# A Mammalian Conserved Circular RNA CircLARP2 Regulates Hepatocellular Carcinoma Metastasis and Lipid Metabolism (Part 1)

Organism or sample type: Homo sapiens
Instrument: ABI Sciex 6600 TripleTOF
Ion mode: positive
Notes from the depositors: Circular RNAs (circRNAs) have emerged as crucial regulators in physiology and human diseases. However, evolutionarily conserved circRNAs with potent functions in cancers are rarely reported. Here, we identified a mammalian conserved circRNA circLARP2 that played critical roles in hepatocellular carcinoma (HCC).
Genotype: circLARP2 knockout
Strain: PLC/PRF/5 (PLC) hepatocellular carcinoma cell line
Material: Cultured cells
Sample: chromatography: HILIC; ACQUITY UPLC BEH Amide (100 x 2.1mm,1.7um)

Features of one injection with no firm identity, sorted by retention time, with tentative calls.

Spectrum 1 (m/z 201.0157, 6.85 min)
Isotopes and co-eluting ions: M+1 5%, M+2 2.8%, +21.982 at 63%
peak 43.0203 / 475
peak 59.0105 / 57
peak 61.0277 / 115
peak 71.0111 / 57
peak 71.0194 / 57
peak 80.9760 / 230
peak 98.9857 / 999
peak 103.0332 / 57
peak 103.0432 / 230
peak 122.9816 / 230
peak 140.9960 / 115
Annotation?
Ion C4H10O7P+, likely [M+H]+ of C4H9O7P; structure open. Much of the strong signal is not assigned to this ion.

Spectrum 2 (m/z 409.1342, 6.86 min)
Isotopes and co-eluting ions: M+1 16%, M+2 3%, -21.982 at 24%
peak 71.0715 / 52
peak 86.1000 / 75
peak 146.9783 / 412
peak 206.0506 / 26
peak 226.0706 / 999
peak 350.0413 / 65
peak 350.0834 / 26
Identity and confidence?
Ion C13H27N2NaO9P+, likely [M+Na]+ of C13H27N2O9P; structure open. Confidence 0.83.
Chance of each structure for C13H27N2O9P [M+Na]+: 0.15 CC(=O)NC1C(OP(=O)([O-])OCC[N+](C)(C)C)OC(CO)C(O)C1O (in silico); 0.85 not listed

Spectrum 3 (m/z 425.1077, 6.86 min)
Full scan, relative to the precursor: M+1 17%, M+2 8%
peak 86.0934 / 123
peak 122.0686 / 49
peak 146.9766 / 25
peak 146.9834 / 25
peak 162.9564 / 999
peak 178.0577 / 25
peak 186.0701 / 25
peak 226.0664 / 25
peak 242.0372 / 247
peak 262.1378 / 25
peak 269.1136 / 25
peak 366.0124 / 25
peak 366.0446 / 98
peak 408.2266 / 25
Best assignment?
Tentative composition C13H27KN2O9P+. This ion alone may not settle the call. Confidence 0.88.

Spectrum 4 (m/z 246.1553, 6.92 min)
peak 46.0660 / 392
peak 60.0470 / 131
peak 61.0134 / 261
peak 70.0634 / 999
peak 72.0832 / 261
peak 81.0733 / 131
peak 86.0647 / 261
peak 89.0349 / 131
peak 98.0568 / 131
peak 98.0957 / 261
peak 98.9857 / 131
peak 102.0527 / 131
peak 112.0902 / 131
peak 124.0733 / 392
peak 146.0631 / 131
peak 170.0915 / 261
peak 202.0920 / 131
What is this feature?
The ion is C9H20N5O3+. A better scan would help confirm this. The spectrum may be mixed.

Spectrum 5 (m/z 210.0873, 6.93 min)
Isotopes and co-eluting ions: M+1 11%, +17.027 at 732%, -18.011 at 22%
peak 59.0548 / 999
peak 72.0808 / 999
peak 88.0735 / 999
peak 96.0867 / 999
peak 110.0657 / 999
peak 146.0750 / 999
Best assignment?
The ion is C9H12N3O3+. This ion alone may not settle the call. Much of the strong signal is not assigned to this ion.

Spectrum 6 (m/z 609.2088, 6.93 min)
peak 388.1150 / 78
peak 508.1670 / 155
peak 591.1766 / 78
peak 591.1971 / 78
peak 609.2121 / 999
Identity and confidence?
Tentatively Glycan Man1, CC(=O)NC1C(O)OC(CO)C(OC2OC(CO)C(OC3OC(CO)C(O)C(O)C3O)C(O)C2NC(C)=O)C1O or a related isomer (C22H38N2O16, [M+Na]+). Class: Organooxygen compounds. Confidence 0.67.
Chance of each structure for C22H38N2O16 [M+Na]+: 0.67 Glycan Man1, CC(=O)NC1C(O)OC(CO)C(OC2OC(CO)C(OC3OC(CO)C(O)C(O)C3O)C(O)C2NC(C)=O)C1O; 0.05 CC(=O)NC(C=O)C(O)C(OC1OC(CO)C(OC2OC(CO)C(O)C(O)C2NC(C)=O)C(O)C1O)C(O)CO; 0.04 CC(=O)NC(C=O)C(OC1OC(CO)C(O)C(OC2OC(CO)C(O)C(O)C2O)C1NC(C)=O)C(O)C(O)CO; 0.24 not listed

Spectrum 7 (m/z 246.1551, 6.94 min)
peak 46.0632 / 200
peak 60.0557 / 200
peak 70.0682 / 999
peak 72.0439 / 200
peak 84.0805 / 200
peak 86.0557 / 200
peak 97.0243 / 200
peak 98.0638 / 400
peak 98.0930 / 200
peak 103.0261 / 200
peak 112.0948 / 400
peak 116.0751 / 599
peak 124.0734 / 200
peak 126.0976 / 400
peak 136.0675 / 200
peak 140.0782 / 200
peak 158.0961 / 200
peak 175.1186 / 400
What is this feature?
The ion is C9H20N5O3+. A better scan would help confirm this. The spectrum may be mixed.

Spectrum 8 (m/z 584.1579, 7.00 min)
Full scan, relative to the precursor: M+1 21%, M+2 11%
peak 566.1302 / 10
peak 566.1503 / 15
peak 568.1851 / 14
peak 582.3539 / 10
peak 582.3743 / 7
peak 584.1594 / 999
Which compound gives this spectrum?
Tentative composition C20H35KNO16+. This ion alone may not settle the call.

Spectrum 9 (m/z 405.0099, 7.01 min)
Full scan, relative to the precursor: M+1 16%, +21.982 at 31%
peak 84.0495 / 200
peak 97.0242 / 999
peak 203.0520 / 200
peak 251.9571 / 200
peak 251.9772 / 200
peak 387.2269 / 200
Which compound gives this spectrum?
The ion is C9H15N2O12P2+. A better scan would help confirm this. Much of the strong signal is not assigned to this ion.

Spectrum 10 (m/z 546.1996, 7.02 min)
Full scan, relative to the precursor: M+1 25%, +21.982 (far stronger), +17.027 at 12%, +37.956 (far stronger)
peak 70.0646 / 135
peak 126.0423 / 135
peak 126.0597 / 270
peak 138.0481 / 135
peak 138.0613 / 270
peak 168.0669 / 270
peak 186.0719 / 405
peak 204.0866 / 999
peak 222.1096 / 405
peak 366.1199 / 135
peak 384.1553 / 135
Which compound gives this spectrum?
Ion C20H36NO16+, likely [M+H]+ of C20H35NO16; structure open. Confidence 0.75.
Chance of each structure for C20H35NO16 [M+H]+: 0.17 alpha-Gal-(1->4)-Gal-(1->4)-GlcNAc, CC(=O)NC1C(O)OC(CO)C(OC2OC(CO)C(OC3OC(CO)C(O)C(O)C3O)C(O)C2O)C1O; 0.10 CC(=O)NC1C(OC2OC(CO)C(OC3OC(CO)C(O)C(O)C3O)C(O)C2O)OC(CO)C(O)C1O; 0.08 alpha-Man-(1->3)-Man-(1->4)-GlcNAc, CC(=O)NC1C(O)OC(CO)C(OC2OC(CO)C(O)C(OC3OC(CO)C(O)C(O)C3O)C2O)C1O; 0.07 beta-Galp-(1->4)-Glcp-(1->3)-GalpNAc, CC(=O)NC1C(O)OC(CO)C(O)C1OC1OC(CO)C(OC2OC(CO)C(O)C(O)C2O)C(O)C1O; 0.06 CC(=O)NC1C(O)OC(CO)C(OC2OC(CO)C(O)C(O)C2O)C1OC1OC(CO)C(O)C(O)C1O; 0.52 not listed

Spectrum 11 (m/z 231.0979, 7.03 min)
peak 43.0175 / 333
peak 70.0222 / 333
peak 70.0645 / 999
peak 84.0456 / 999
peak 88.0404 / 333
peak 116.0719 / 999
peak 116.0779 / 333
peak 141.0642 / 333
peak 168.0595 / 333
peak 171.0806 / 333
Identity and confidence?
Tentative composition C9H15N2O5+. A better scan would help confirm this. Confidence 0.73.

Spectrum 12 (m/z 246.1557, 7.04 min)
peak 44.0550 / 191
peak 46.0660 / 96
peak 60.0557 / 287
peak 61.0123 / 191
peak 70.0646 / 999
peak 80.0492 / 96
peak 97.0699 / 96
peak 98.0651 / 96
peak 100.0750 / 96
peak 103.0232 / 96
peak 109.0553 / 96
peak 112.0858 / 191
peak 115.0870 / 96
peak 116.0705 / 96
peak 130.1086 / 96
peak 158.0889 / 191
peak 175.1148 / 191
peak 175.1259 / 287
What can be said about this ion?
Main product ions: 112.0858 C5H10N3+, 70.0646 C4H8N+. Tentative composition C9H20N5O3+. Class: Carboxylic acids and derivatives. Confidence 0.55.
Chance of each structure for C9H19N5O3 [M+H]+: 0.13 alanylarginine, CC(N)C(=O)NC(CCCN=C(N)N)C(=O)O; 0.09 Arginylalanine, CC(NC(=O)C(N)CCCNC(=N)N)C(=O)O; 0.78 not listed

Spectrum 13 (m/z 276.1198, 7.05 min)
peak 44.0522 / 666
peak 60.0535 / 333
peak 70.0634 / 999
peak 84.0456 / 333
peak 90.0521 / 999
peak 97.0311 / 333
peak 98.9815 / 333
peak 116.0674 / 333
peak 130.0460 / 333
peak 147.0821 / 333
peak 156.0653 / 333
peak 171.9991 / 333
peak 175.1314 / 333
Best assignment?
The ion is C10H18N3O6+. A better scan would help confirm this. The spectrum may be mixed.

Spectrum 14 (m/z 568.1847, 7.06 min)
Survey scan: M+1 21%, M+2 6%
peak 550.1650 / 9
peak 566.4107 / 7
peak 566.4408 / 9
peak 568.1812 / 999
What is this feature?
Tentative composition C20H35NNaO16+. This ion alone may not settle the call.

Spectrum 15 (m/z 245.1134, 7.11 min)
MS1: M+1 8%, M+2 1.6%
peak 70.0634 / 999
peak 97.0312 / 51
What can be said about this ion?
Tentative composition C10H17N2O5+. A better scan would help confirm this.

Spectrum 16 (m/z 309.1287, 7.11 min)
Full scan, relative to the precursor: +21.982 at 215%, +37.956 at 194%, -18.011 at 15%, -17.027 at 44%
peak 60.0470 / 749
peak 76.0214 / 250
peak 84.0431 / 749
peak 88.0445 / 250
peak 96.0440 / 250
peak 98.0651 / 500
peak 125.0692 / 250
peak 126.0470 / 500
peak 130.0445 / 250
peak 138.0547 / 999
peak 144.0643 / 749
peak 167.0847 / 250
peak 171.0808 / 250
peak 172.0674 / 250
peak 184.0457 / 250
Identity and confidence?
Fragment formulas: 138.0547 C7H8NO2+, 84.0431 C4H6NO+. Tentative composition C11H21N2O8+. Confidence 0.76.
Chance of each structure for C11H20N2O8 [M+H]+: 0.30 Tn Antigen, CC(=O)NC1C(OCC(N)C(=O)O)OC(CO)C(O)C1O; 0.05 CC(=O)NC1C(OC(=O)C(N)CO)OC(CO)C(O)C1O; 0.04 CC(=O)NC1C(O)C(O)C(CO)OC1C(N)(CO)C(=O)O; 0.61 not listed

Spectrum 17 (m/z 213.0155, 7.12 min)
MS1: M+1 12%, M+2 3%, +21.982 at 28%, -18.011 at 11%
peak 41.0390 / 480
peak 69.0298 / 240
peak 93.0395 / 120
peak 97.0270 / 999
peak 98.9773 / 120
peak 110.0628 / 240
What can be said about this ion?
Peaks explained: 97.0270 C5H5O2+, 41.0390 C3H5+. Tentative composition C5H10O7P+. Confidence 0.56.
Chance of each structure for C5H11O8P [M+H-H2O]+: 0.26 Ribose-5-phosphate, O=CC(O)C(O)C(O)COP(=O)(O)O; 0.07 Ribose 5-phosphate, O=P(O)(O)OCC1OC(O)C(O)C1O; 0.67 not listed

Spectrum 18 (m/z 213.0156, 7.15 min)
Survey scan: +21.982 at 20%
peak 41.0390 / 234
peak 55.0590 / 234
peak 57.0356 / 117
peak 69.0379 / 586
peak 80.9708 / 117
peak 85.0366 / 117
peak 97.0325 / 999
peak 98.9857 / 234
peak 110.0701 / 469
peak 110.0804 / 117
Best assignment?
The ion is C5H10O7P+. Much of the strong signal is not assigned to this ion.

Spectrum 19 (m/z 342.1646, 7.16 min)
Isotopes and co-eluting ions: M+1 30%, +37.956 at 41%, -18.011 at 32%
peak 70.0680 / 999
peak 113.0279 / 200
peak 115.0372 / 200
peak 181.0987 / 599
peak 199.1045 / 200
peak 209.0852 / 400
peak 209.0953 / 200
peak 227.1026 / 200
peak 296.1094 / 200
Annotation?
Tentative composition C15H24N3O6+. Confidence 0.76.
Chance of each structure for C15H23N3O6 [M+H]+: 0.17 Pro-Glu-Pro, O=C(O)CCC(NC(=O)C1CCCN1)C(=O)N1CCCC1C(=O)O; 0.07 Pro-Pro-Glu, O=C(O)CCC(NC(=O)C1CCCN1C(=O)C1CCCN1)C(=O)O; 0.03 NC(CCC(=O)N1CCCC1C(=O)N1CCCC1C(=O)O)C(=O)O (in silico); 0.73 not listed

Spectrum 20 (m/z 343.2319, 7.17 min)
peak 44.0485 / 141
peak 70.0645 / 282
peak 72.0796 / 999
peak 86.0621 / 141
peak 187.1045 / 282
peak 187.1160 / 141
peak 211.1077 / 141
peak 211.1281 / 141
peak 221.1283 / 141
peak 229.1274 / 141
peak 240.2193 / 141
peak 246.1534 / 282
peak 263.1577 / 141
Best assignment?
Low-mass fragments fit 72.0796 C4H10N+, 70.0645 C4H8N+, 44.0485 C2H6N+. Often a marker: 70.0645 (proline immonium); isomers are possible. The spectrum may be mixed.

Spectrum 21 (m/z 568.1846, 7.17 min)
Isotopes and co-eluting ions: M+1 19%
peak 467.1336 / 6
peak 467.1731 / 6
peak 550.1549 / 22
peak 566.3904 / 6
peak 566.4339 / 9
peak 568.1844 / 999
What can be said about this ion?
Ion C20H35NNaO16+, likely [M+Na]+ of C20H35NO16; structure open. Class: Organooxygen compounds. This ion alone may not settle the call. Confidence 0.83.

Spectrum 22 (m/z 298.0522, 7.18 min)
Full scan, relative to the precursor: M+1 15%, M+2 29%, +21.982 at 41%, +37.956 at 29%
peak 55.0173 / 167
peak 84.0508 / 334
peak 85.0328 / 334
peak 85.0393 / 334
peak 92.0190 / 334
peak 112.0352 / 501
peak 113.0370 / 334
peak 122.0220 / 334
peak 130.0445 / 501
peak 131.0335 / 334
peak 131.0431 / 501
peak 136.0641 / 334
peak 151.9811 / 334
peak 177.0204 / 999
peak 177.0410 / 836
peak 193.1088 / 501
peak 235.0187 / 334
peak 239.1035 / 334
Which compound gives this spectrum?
[M+H]+ of C8H15N3O5S2; probably Cystinylglycine, NC(CSSCC(N)C(=O)NCC(=O)O)C(=O)O or a near isomer. Class: Carboxylic acids and derivatives. A better scan would help confirm this. Confidence 0.77.
Chance of each structure for C8H15N3O5S2 [M+H]+: 0.77 Cystinylglycine, NC(CSSCC(N)C(=O)NCC(=O)O)C(=O)O; 0.04 NCC(=O)NC(CSSCC(N)C(=O)O)C(=O)O; 0.19 not listed

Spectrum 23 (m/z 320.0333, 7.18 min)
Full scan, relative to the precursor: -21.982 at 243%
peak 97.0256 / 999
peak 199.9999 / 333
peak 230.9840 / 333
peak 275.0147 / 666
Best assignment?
[M+Na]+ of C8H15N3O5S2; probably Cystinylglycine, NC(CSSCC(N)C(=O)NCC(=O)O)C(=O)O or a near isomer. Class: Carboxylic acids and derivatives. This ion alone may not settle the call. Confidence 0.76.

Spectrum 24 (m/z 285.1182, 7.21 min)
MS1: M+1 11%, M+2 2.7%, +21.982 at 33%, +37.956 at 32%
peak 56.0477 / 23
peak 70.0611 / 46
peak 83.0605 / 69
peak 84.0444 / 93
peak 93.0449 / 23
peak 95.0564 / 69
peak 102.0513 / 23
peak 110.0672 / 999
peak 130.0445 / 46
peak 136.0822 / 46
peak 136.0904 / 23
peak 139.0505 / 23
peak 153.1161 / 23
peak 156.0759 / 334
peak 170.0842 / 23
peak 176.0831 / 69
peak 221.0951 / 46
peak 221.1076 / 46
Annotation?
Tentative composition C11H17N4O5+. The call may need more than this one scan.

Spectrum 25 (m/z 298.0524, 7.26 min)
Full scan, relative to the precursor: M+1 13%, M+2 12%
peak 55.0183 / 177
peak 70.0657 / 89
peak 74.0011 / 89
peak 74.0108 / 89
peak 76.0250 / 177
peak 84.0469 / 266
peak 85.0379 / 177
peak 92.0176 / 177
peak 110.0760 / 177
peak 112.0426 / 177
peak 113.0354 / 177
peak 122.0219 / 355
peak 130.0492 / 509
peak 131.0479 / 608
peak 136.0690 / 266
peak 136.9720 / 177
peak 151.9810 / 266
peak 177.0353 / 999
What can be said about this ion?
The ion is C8H16N3O5S2+. Class: Carboxylic acids and derivatives. Confidence 1.00.
